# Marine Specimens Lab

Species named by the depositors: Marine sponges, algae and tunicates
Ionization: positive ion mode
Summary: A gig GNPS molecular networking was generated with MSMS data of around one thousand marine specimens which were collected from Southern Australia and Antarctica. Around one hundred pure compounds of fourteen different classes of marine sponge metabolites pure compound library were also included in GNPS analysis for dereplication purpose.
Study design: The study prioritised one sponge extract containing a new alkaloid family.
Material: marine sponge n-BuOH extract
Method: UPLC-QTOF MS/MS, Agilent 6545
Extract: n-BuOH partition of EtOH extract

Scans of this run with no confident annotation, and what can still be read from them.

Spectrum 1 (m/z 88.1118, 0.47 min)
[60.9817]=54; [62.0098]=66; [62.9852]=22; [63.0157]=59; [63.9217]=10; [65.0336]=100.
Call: The ion is C5H14N+. Much of the strong signal is not assigned to this ion.

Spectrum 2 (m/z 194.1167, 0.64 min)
[53.0384]=15 C4H5+ (C7H11NO2 lost); [55.0184]=19 C3H3O+ (C8H13NO lost); [55.0546]=17 C4H7+ (C7H9NO2 lost); [66.0333]=4 C4H4N+ (C7H12O2 lost); [69.0696]=13 C5H9+ (C6H7NO2 lost); [73.0279]=24 C3H5O2+ (C8H11N lost); [73.0681]=9; [78.0331]=7 C5H4N+ (C6H12O2 lost); [80.0496]=100 C5H6N+ (C6H10O2 lost); [81.0500]=11; [104.0484]=5 C7H6N+ (C4H10O2 lost).
Call: Likely 6-pyridin-1-ium-1-ylhexanoic acid, O=C(O)CCCCC[n+]1ccccc1 (C11H16NO2, [M]+). Confidence 0.74.
Ranked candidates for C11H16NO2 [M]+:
6-pyridin-1-ium-1-ylhexanoic acid, O=C(O)CCCCC[n+]1ccccc1 74%
none of these 26%

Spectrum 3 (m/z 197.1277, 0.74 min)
[56.0130]=40 C2H2NO+ (C8H15NO lost); [56.0491]=45 C3H6N+ (C7H11NO2 lost); [60.0454]=24 C2H6NO+ (C8H11NO lost); [67.0557]=29; [68.0499]=100 C4H6N+ (C6H11NO2 lost); [69.0687]=98 C5H9+ (C5H8N2O2 lost); [70.0641]=30 C4H8N+ (C6H9NO2 lost); [72.0661]=80; [79.0501]=34; [84.0479]=35; [85.0397]=84 C3H5N2O+ (C7H12O lost); [85.9669]=51; [86.0952]=100 C5H12N+ (C5H5NO2 lost); [89.0394]=32 C7H5+ (C3H12N2O2 lost); [99.0226]=44; [108.0439]=28 C6H6NO+ (C4H11NO lost); [127.0529]=24; [130.0651]=86 C9H8N+ (CH9NO2 lost).
Call: Ion formula probably C10H17N2O2+. Confidence 0.66.
Ranked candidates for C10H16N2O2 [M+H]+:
5-(2-methylpropyl)-3-prop-2-enylimidazolidine-2,4-dione, C=CCN1C(=O)NC(CC(C)C)C1=O 19%
5-butan-2-yl-3-prop-2-enylimidazolidine-2,4-dione, C=CCN1C(=O)NC(C(C)CC)C1=O 4%
none of these 77%

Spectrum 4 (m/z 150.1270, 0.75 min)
[51.0257]=8; [53.0152]=6; [53.0374]=34 C4H5+ (C6H11N lost); [55.0542]=25 C4H7+ (C6H9N lost); [57.9334]=32; [64.0166]=29 C4H2N+ (C6H14 lost); [69.0717]=11; [70.9605]=4; [72.9366]=26; [74.9292]=17; [78.0316]=7; [78.0469]=15; [80.0484]=100 C5H6N+ (C5H10 lost); [81.0512]=14; [82.0218]=8; [90.9020]=28; [92.0496]=14 C6H6N+ (C4H10 lost); [98.0815]=29.
Call: Ion formula probably C10H16N+. Confidence 0.82.

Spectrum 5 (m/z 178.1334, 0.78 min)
[56.9433]=31; [77.0423]=40; [79.0539]=22 C6H7+ (C4H9N3 lost); [80.0481]=28 C5H6N+ (C5H10N2 lost); [93.0588]=32; [94.0647]=29 C6H8N+ (C4H8N2 lost); [95.0605]=34 C5H7N2+ (C5H9N lost); [101.9228]=23; [106.0691]=30; [120.0799]=46 C8H10N+ (C2H6N2 lost); [121.0757]=100 C7H9N2+ (C3H7N lost); [121.0876]=61; [122.0803]=32; [132.0809]=27 C9H10N+ (CH6N2 lost); [133.0766]=35 C8H9N2+ (C2H7N lost); [134.0965]=34 C9H12N+ (CH4N2 lost); [148.0978]=28; [149.1077]=100 C9H13N2+ (CH3N lost).
Call: Ion formula probably C10H16N3+. Confidence 0.57.

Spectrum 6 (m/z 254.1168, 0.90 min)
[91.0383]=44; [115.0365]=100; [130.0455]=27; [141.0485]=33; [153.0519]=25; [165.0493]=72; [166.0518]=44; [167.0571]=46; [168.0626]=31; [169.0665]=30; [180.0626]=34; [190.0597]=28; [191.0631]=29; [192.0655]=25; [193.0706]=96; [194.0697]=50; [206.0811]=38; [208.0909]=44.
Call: The ion is C16H16NO2+. This scan alone may not settle the call. Much of the strong signal is not assigned to this ion.

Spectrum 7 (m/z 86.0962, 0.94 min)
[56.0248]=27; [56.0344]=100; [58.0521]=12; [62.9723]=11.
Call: Ion formula probably C5H12N+. Much of the strong signal is not assigned to this ion.

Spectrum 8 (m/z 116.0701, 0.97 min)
[55.9326]=5; [58.0647]=100 C3H8N+ (C2H2O2 lost); [59.0727]=12; [65.0383]=8; [70.0651]=39 C4H8N+ pyrrolinium (proline/pyrrolidine immonium); [72.9368]=12; [77.0394]=11; [91.0542]=4.
Call: Likely Proline, O=C(O)C1CCCN1 (C5H9NO2, [M+H]+). Class: Carboxylic acids and derivatives. Confidence 0.76.
Ranked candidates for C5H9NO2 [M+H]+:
Proline, O=C(O)C1CCCN1 76%
C[N+]1(C)CC1C(=O)[O-] (in silico) 4%
none of these 20%

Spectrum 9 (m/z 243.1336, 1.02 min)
[56.0353]=5; [56.0504]=31 C3H6N+ (C8H13NO4 lost); [57.0329]=9 C3H5O+ (C8H14N2O3 lost); [57.0714]=6; [58.0679]=10; [69.0692]=5 C5H9+ (C6H10N2O4 lost); [70.0666]=6 C4H8N+ (C7H11NO4 lost); [82.0635]=5; [84.0451]=100 C4H6NO+ (C7H13NO3 lost); [85.0463]=11; [86.0956]=26 C5H12N+ (C6H7NO4 lost); [87.0452]=7 C4H7O2+ (C7H12N2O2 lost); [101.0214]=5; [130.0722]=6; [160.0818]=10; [174.1036]=8; [185.1160]=6 C10H17O3+ (CH2N2O lost); [186.1212]=6.
Call: Ion formula probably C11H19N2O4+. Class: Carboxylic acids and derivatives. Confidence 0.57.
Ranked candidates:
Pyroglutamylleucine, CC(C)CC(NC(=O)C1CCC(=O)N1)C(=O)O as [M+H]+ 7%
Glu-Leu, CC(C)CC(NC(=O)C(N)CCC(=O)O)C(=O)O as [M+H-H2O]+ 6%
none of these 87%

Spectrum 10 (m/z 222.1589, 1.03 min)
[54.0344]=11 C3H4N+ (C9H16N2O lost); [77.0391]=9 C6H5+ (C6H15N3O lost); [81.0568]=11; [91.0536]=12 C7H7+ (C5H13N3O lost); [94.0644]=9 C6H8N+ (C6H12N2O lost); [109.0768]=9 C6H9N2+ (C6H11NO lost); [121.0747]=14 C7H9N2+ (C5H11NO lost); [135.0894]=9; [147.0912]=14 C9H11N2+ (C3H9NO lost); [148.0856]=39 C8H10N3+ (C4H10O lost); [149.0975]=19; [150.0955]=13; [159.0897]=23; [163.0875]=9 C9H11N2O+ (C3H9N lost); [165.0985]=10; [176.1189]=100 C10H14N3+ (C2H6O lost); [177.1007]=12 C10H13N2O+ (C2H7N lost); [177.1194]=17.
Call: C12H20N3O+; most likely C12H19N3O as [M+H]+. No structure assigned. This scan alone may not settle the call. Confidence 0.73.

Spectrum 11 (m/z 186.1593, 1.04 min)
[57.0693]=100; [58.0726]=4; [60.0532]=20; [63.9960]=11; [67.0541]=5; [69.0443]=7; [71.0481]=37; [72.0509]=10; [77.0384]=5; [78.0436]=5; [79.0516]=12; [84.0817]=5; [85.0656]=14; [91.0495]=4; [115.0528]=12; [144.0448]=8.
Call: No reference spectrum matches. Tentative formulas, best first: C9H20N3O+ (46% of fragment height). Small ions: 84.0817 C5H10N+, 69.0443 C3H5N2+, 57.0693 C4H9+.

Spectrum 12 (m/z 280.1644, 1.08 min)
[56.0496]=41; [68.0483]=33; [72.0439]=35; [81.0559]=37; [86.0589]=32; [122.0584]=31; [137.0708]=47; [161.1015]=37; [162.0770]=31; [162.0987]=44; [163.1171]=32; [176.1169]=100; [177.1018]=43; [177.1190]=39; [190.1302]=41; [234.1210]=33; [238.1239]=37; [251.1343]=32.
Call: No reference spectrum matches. Tentative formulas, best first: C14H22N3O3+ (58% of fragment height). Small ions: 86.0589 C4H8NO+, 72.0439 C3H6NO+, 56.0496 C3H6N+.

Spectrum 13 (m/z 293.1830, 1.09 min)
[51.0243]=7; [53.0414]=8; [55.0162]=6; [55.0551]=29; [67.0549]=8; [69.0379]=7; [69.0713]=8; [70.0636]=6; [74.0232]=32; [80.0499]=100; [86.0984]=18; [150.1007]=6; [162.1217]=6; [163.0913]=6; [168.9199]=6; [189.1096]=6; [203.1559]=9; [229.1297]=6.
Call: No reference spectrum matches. Tentative formulas, best first: C16H25N2O3+ (59% of fragment height). Small ions: 80.0499 C5H6N+, 74.0232 C2H4NO2+, 70.0636 C4H8N+, 67.0549 C5H7+, 55.0551 C4H7+, 51.0243 C4H3+.

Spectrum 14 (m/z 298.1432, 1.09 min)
[130.0640]=15 C9H8N+ (C9H12O3 lost); [140.0483]=21 C10H6N+ (C8H14O3 lost); [141.0687]=30 C11H9+ (C7H11NO3 lost); [153.0710]=15 C12H9+ (C6H11NO3 lost); [167.0748]=19; [168.0806]=98 C12H10N+ (C6H10O3 lost); [178.0756]=15; [179.0836]=24; [180.0852]=14; [191.0708]=20 C11H11O3+ (C7H9N lost); [193.0854]=23 C11H13O3+ (C7H7N lost); [196.0759]=24 C13H10NO+ (C5H10O2 lost); [204.0786]=32; [205.0871]=29 C12H13O3+ (C6H7N lost); [206.0961]=100 C15H12N+ (C3H8O3 lost); [207.0985]=14; [252.1005]=83 C16H14NO2+ (C2H6O lost); [253.1030]=31.
Call: C18H20NO3+; most likely C18H19NO3 as [M+H]+. No structure assigned. This scan alone may not settle the call. Confidence 0.73.

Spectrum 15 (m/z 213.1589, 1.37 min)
[53.0395]=9 C4H5+ (C7H16N2O2 lost); [55.0548]=100 C4H7+ (C7H14N2O2 lost); [56.0568]=15; [57.0569]=10; [70.0660]=11 C4H8N+ (C7H13NO2 lost); [70.9818]=9; [71.0731]=9; [72.0434]=17 C3H6NO+ (C8H15NO lost); [72.0800]=83 C4H10N+ (C7H11NO2 lost); [85.0405]=16 C3H5N2O+ (C8H16O lost); [86.0423]=17; [86.0967]=9 C5H12N+ (C6H9NO2 lost); [89.0383]=9 C7H5+ (C4H16N2O2 lost); [100.0742]=11 C5H10NO+ (C6H11NO lost); [110.0922]=9; [113.0349]=8 C4H5N2O2+ (C7H16 lost); [131.0568]=10; [144.0787]=8.
Call: Ion formula probably C11H21N2O2+. Confidence 0.81.

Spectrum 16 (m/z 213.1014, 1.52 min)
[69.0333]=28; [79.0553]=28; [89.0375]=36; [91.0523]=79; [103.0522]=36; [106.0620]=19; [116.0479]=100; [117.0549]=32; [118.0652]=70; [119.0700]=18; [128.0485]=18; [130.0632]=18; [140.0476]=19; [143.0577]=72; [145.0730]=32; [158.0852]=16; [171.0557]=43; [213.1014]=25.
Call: Ion formula probably C13H13N2O+.

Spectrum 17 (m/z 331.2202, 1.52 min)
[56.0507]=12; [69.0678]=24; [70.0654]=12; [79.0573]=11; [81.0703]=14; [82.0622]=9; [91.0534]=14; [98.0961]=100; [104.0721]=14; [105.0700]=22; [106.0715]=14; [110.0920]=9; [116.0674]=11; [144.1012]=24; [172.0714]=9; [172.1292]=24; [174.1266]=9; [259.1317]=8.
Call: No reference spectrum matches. No formula scored well. Small ions: 105.0700 C8H9+, 98.0961 C6H12N+, 81.0703 C6H9+, 70.0654 C4H8N+, 56.0507 C3H6N+.

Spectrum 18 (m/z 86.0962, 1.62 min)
[56.0491]=100 C3H6N+ (C2H6 lost); [57.0559]=20; [57.9428]=6; [57.9797]=9; [63.0214]=11; [70.0604]=46.
Call: C5H12N+; most likely C5H11N as [M+H]+. No structure assigned. This scan alone may not settle the call. Confidence 0.85.
Ranked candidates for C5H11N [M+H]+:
1-methylpyrrolidine, CN1CCCC1 23%
2-ethyl-1-methylaziridine, CCC1CN1C 10%
Cyclopentylamine, NC1CCCC1 10%
none of these 57%

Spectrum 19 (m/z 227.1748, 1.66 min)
[55.0193]=13 C3H3O+ (C9H20N2O lost); [56.0497]=18 C3H6N+ (C9H17NO2 lost); [57.0723]=43; [58.0648]=22 C3H8N+ (C9H15NO2 lost); [69.0702]=56 C5H9+ (C7H14N2O2 lost); [70.0675]=15; [71.0869]=15 C5H11+ (C7H12N2O2 lost); [72.0437]=100 C3H6NO+ (C9H17NO lost); [72.0797]=14 C4H10N+ (C8H13NO2 lost); [81.0673]=24; [84.0768]=14; [86.0972]=54 C5H12N+ (C7H11NO2 lost); [93.0314]=12; [98.0996]=30; [117.0520]=14; [130.0740]=19; [166.0786]=17; [188.0216]=12.
Call: Ion formula probably C12H23N2O2+. Confidence 0.81.
Ranked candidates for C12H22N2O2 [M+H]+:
Cyclo-(Leu-Ile), CCC(C)C1N=C(O)C(CC(C)C)N=C1O 13%
1-octylpiperazine-2,3-dione, CCCCCCCCN1CCNC(=O)C1=O 3%
none of these 84%

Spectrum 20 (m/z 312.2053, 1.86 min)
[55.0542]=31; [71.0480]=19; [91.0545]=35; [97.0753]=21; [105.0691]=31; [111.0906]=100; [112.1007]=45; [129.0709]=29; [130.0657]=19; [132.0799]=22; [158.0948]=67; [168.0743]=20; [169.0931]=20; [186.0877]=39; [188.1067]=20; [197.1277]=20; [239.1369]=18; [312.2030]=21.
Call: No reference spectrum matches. Tentative formulas, best first: C19H26N3O+ (74% of fragment height). The first would be C19H25N3O as [M+H]+. Assuming C19H26N3O+: fragment formulas: 188.1067 C12H14NO+, 158.0948 C11H12N+, 132.0799 C9H10N+, 130.0657 C9H8N+, 129.0709 C10H9+, 111.0906 C6H11N2+, 105.0691 C8H9+, 97.0753 C5H9N2+, 91.0545 C7H7+, 71.0480 C4H7O+, 55.0542 C4H7+.

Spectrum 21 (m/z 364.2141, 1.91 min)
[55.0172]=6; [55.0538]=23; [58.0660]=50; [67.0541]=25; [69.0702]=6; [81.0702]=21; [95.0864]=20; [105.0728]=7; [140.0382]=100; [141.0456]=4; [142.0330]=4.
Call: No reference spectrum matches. Tentative formulas, best first: C17H34NO5S+ (88% of fragment height). The first would be C17H33NO5S as [M+H]+. Assuming C17H34NO5S+: main product ions: 142.0330 C6H8NOS+, 140.0382 C3H10NO3S+, 105.0728 C5H13S+, 95.0864 C7H11+, 81.0702 C6H9+, 69.0702 C5H9+, 67.0541 C5H7+, 58.0660 C3H8N+, 55.0538 C4H7+, 55.0172 C3H3O+.

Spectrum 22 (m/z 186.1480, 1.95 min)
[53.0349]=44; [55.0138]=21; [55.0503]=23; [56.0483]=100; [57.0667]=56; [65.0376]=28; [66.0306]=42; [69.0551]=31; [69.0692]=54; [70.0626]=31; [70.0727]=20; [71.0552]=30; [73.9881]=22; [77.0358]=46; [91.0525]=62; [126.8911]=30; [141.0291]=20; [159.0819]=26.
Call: The ion is C10H20NO2+. Much of the strong signal is not assigned to this ion.

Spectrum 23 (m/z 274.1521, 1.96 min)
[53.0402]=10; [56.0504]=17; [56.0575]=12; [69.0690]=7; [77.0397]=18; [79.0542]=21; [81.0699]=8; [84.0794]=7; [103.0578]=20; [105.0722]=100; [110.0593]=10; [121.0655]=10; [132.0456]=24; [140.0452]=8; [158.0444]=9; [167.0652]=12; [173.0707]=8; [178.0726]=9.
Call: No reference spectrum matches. No formula scored well. Small ions: 84.0794 C5H10N+, 81.0699 C6H9+, 79.0542 C6H7+, 69.0690 C5H9+, 56.0504 C3H6N+.

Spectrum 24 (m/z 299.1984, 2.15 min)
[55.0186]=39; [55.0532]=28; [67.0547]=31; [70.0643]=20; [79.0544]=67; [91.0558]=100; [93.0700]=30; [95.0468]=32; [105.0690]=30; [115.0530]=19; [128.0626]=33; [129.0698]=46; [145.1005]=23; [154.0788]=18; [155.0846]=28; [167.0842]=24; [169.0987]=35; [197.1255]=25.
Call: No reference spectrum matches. No formula scored well. Small ions: 129.0698 C10H9+, 93.0700 C7H9+, 79.0544 C6H7+, 70.0643 C4H8N+, 67.0547 C5H7+, 55.0532 C4H7+, 55.0186 C3H3O+.

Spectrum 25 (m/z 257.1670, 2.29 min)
[52.9977]=6; [53.0352]=7; [55.0189]=7 C3H3O+; [55.0532]=100 C4H7+; [56.0530]=6; [72.0851]=7; [73.0072]=8; [75.0011]=17; [75.9855]=11 CH2NOS+ (C12H23N lost); [79.0510]=6; [81.0290]=14; [81.0682]=11; [83.0861]=26 C6H11+ (C7H14N2OS lost); [84.0872]=5; [93.0101]=55; [94.0163]=16; [141.0592]=8; [178.0697]=5.
Call: C13H25N2OS+; most likely C13H24N2OS as [M+H]+. No structure assigned. Confidence 0.81.
Ranked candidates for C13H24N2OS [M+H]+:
ON(C(=S)NC1CCCCC1)C1CCCCC1 13%
1,3-dicyclohexyl-1-sulfanylurea, O=C(NC1CCCCC1)N(S)C1CCCCC1 5%
cyclohexyl-(cyclohexylamino)carbamothioic S-acid, O=C(S)N(NC1CCCCC1)C1CCCCC1 4%
none of these 78%
